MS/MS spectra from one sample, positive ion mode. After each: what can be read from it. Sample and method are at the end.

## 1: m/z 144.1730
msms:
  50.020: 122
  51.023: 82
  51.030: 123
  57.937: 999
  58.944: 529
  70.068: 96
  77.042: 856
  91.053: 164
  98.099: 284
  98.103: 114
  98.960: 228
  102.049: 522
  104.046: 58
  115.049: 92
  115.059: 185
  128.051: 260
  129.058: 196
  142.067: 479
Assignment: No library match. Formula: undetermined. Retention 33.7 min.

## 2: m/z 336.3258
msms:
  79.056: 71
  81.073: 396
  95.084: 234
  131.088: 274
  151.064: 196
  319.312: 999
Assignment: Best ion formula, uncertain: C22H42NO+. This ion alone may not settle the call. Much of the strong signal is not assigned to this ion. Retention 33.8 min.

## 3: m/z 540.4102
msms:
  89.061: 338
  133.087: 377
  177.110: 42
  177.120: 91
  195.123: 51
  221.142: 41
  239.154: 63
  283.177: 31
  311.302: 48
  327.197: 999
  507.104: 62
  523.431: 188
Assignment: Best ion formula, uncertain: C27H58NO9+. The call may need more than this one scan. Much of the strong signal is not assigned to this ion. Retention 33.9 min.

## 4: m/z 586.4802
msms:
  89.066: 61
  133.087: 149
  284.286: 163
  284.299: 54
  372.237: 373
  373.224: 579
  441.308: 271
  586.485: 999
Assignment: Best ion formula, uncertain: C30H66NO9+. What was isolated is the M+2 isotope of that ion. Retention 34.0 min.

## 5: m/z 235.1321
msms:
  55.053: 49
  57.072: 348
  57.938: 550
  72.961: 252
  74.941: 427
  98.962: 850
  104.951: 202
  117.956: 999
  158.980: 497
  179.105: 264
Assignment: Best ion formula, uncertain: C12H20NaO3+. The call may need more than this one scan. Much of the strong signal is not assigned to this ion. Retention 34.0 min.

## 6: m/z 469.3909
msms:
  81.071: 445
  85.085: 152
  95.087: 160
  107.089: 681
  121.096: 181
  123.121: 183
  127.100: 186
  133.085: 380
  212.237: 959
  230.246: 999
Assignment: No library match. Formula: undetermined. Small ions: 121.096 C4H13N2O2+, 95.087 C7H11+, 81.071 C6H9+. Retention 34.2 min.

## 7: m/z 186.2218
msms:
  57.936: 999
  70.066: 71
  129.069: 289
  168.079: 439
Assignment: The ion is C12H28N+. Much of the strong signal is not assigned to this ion. Retention 34.2 min.

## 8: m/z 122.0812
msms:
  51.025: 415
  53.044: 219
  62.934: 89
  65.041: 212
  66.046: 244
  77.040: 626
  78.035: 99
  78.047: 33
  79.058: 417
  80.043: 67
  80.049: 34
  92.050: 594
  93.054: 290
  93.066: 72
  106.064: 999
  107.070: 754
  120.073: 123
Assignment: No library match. Formula: undetermined. Small ions: 107.070 C4H11O3+. Retention 34.4 min.

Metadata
Source given for the study: vinegar
Instrument: Agilent 5977B,  TripleTOF5600
Sample metadata: material: commercial vinegar
Dataset: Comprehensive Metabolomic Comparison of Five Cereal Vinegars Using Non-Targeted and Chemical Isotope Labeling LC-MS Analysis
